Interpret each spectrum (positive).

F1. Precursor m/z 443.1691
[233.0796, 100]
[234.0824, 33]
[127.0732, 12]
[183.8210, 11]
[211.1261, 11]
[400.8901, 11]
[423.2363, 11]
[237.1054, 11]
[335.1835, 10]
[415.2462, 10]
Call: [2M+Na]+ of C11H14O4; best candidate, uncertain: 2-(2-Hydroxyethoxy)ethyl benzoate, O=C(OCCOCCO)c1ccccc1. Likely class: Benzene and substituted derivatives. This ion alone may not settle the call. Confidence 0.65. RT 3.4 min.
Fragment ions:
- 127.0732 C5H12NaO2+

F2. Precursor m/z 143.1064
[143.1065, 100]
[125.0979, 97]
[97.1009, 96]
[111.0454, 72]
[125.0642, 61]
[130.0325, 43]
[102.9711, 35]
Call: The ion is C8H15O2+. This scan alone may not settle the call. RT 3.5 min.

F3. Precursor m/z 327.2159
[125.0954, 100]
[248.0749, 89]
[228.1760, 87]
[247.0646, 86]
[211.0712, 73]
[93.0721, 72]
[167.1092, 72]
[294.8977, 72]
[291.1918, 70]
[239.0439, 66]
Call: Best ion formula, uncertain: C18H31O5+. This spectrum alone may not be enough to confirm it. Much of the strong signal is not assigned to this ion. RT 3.5 min.

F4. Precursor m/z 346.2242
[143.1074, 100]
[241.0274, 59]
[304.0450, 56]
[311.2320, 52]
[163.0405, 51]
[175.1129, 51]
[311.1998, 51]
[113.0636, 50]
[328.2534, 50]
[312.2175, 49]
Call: Fragments with one fitting formula: 143.1074 C8H15O2+. RT 3.5 min.

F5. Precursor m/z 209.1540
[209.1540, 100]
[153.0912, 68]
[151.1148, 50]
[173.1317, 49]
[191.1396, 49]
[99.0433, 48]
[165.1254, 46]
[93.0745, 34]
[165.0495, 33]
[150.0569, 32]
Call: The ion is C13H21O2+. Much of the strong signal is not assigned to this ion. RT 3.6 min.

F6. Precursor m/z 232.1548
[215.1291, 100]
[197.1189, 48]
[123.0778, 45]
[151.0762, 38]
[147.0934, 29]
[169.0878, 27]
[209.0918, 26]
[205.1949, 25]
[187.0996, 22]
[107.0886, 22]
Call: Best ion formula, uncertain: C11H22NO4+. Much of the strong signal is not assigned to this ion. RT 3.6 min.

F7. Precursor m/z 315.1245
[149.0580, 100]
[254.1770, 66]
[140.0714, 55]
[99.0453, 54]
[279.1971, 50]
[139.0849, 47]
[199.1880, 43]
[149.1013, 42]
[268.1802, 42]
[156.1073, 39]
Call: Best ion formula, uncertain: C18H19O5+. This scan alone may not settle the call. Much of the strong signal is not assigned to this ion. RT 3.7 min.

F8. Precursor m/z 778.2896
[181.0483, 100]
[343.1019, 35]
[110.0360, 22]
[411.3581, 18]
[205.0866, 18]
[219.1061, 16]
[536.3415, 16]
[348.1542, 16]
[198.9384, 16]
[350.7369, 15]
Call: Best ion formula, uncertain: C37H48NO17+. This scan alone may not settle the call. Confidence 0.80. RT 3.7 min.
Fragment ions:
- 343.1019 C15H19O9+
- 205.0866 C12H13O3+
- 181.0483 C9H9O4+

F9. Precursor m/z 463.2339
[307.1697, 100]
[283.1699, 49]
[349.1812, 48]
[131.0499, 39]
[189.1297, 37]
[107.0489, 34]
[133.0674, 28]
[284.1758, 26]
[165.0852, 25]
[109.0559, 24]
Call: Best ion formula, uncertain: C25H35O8+. This scan alone may not settle the call. Much of the strong signal is not assigned to this ion. RT 3.7 min.

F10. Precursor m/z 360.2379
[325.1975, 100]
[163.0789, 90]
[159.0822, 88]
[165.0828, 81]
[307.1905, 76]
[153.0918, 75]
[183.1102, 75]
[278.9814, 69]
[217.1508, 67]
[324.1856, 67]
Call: Best ion formula, uncertain: C18H34NO6+. Much of the strong signal is not assigned to this ion. RT 3.8 min.

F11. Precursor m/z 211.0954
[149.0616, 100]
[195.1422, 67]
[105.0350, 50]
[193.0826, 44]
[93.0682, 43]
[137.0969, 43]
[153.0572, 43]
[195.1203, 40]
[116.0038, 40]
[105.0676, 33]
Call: Best ion formula, uncertain: C11H15O4+. This scan alone may not settle the call. Much of the strong signal is not assigned to this ion. RT 3.8 min.

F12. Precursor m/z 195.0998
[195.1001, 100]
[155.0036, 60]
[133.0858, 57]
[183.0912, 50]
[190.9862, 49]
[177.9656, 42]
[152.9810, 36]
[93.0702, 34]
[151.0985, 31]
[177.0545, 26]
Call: Best ion formula, uncertain: C9H16NaO3+. This ion alone may not settle the call. RT 3.9 min.

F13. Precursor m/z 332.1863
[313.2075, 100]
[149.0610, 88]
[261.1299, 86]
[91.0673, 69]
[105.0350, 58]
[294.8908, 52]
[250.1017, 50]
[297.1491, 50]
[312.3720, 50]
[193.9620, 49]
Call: Best ion formula, uncertain: C19H26NO4+. Much of the strong signal is not assigned to this ion. RT 4.0 min.

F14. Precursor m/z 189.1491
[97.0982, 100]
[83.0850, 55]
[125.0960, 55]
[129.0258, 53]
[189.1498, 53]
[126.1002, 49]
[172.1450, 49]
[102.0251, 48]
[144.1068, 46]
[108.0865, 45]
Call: C10H21O3+; most likely C10H20O3 as [M+H]+. No structure assigned. Much of the strong signal is not assigned to this ion. RT 4.1 min.

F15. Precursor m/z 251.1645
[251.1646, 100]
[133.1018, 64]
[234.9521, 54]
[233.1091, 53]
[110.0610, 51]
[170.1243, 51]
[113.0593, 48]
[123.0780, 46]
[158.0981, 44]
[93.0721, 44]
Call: Best ion formula, uncertain: C15H23O3+. This scan alone may not settle the call. Much of the strong signal is not assigned to this ion. RT 4.1 min.

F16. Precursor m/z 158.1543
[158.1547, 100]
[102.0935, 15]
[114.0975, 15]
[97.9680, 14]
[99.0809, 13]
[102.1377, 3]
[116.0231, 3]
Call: Best ion formula, uncertain: C9H20NO+. This scan alone may not settle the call. RT 4.5 min.

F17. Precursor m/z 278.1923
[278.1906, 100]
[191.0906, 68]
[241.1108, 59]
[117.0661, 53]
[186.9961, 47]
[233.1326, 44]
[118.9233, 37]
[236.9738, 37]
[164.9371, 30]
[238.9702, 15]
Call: Best ion formula, uncertain: C20H24N+. This scan alone may not settle the call. Much of the strong signal is not assigned to this ion. RT 4.5 min.

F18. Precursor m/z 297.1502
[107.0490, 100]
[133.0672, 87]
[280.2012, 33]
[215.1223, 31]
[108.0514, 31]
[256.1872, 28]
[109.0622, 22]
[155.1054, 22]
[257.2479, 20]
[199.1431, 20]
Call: Best ion formula, uncertain: C19H21O3+. Much of the strong signal is not assigned to this ion. RT 4.6 min.

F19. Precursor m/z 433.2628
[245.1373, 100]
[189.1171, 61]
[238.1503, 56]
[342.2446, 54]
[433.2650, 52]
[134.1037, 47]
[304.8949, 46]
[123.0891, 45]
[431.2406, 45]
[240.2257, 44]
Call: No annotation. RT 4.8 min.

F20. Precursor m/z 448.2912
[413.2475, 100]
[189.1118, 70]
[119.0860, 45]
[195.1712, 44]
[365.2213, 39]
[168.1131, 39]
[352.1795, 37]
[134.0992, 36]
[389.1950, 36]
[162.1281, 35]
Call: Fragments with one fitting formula: 162.1281 C11H16N+, 119.0860 C9H11+. RT 4.8 min.

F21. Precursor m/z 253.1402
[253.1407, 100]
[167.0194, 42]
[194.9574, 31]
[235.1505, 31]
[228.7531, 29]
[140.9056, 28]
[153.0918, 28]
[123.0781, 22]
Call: Best ion formula, uncertain: C12H22NaO4+. This ion alone may not settle the call. RT 4.8 min.

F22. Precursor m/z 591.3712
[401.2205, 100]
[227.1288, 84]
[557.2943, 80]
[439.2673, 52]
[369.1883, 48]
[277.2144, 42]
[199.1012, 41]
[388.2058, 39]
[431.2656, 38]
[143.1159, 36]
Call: Unknown. RT 5.0 min.

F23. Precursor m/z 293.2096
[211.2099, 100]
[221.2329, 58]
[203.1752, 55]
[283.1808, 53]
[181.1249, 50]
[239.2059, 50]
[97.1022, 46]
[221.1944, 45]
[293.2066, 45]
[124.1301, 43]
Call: Best ion formula, uncertain: C16H30NaO3+. This ion alone may not settle the call. Much of the strong signal is not assigned to this ion. RT 5.0 min.

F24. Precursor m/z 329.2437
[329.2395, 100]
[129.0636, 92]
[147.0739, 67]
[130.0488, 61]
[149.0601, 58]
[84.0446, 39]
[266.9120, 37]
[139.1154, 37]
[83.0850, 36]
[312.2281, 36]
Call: Fragments with one fitting formula: 84.0446 C4H6NO+, 83.0850 C6H11+. Possible markers: 84.0446 (glutamate or glutamine fragment). RT 5.1 min.

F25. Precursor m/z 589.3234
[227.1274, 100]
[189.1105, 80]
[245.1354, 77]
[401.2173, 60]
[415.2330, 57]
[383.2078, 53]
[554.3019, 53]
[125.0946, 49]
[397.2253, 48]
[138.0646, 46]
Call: Best ion formula, uncertain: C29H49O12+. This ion alone may not settle the call. RT 5.2 min.

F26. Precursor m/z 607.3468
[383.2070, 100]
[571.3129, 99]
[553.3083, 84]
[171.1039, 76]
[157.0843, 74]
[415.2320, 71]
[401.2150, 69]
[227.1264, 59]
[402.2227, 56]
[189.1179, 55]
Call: Best ion formula, uncertain: C29H52NO12+. The selected precursor is its M+1 isotope peak. Confidence 0.61. RT 5.2 min.

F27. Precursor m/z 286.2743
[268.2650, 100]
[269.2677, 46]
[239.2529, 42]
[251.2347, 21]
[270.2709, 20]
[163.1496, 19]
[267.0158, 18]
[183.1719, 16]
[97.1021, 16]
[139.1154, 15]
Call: C17H36NO2+; most likely C17H35NO2 as [M+H]+. No structure assigned. Much of the strong signal is not assigned to this ion. RT 5.4 min.

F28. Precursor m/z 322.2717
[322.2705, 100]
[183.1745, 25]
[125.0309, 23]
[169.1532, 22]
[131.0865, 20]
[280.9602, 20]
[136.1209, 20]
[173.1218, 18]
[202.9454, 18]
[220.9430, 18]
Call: The ion is C18H37NNaO2+. This ion alone may not settle the call. RT 5.7 min.

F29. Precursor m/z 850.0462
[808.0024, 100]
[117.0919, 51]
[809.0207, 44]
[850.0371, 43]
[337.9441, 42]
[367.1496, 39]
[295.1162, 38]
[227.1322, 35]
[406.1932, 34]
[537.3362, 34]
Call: Neutral losses: C3H6 to 808.0024. Fragments with one fitting formula: 117.0919 C6H13O2+. RT 5.7 min.

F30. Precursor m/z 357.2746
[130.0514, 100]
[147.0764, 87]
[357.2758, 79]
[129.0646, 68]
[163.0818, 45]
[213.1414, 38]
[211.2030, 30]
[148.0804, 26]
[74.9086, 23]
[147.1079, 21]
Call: Likely Gln-C14:0, CCCCCCCCCCCCCC(=O)NC(CCC(N)=O)C(=O)O or a close isomer (C19H36N2O4, [M+H]+). RT 5.8 min.

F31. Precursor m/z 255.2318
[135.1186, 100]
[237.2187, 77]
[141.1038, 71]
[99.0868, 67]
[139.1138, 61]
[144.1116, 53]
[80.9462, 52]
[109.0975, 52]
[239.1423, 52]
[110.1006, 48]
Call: No annotation. RT 5.9 min.

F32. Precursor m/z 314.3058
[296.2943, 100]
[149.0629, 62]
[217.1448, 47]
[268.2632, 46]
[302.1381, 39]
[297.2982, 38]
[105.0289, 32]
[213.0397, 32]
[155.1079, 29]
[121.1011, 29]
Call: Best ion formula, uncertain: C19H40NO2+. Much of the strong signal is not assigned to this ion. RT 6.0 min.

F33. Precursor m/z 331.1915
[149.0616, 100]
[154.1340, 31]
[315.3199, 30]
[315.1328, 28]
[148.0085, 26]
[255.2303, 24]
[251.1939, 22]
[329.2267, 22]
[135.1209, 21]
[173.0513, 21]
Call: Best ion formula, uncertain: C18H28NaO4+. This ion alone may not settle the call. Much of the strong signal is not assigned to this ion. RT 6.0 min.

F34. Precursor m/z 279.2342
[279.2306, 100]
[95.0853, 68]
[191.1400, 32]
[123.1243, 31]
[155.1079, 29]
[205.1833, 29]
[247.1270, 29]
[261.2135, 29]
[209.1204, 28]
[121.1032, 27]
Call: The ion is C18H31O2+. This scan alone may not settle the call. Much of the strong signal is not assigned to this ion. RT 6.1 min.

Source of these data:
Source: Homo sapiens
Instrument: maXis
Sample metadata: treatment: no beauty products; material: skin swab, Foot; method: C18 positive ESI, maXis Q-TOF; time: week 1.5; clinical group: healthy
Title: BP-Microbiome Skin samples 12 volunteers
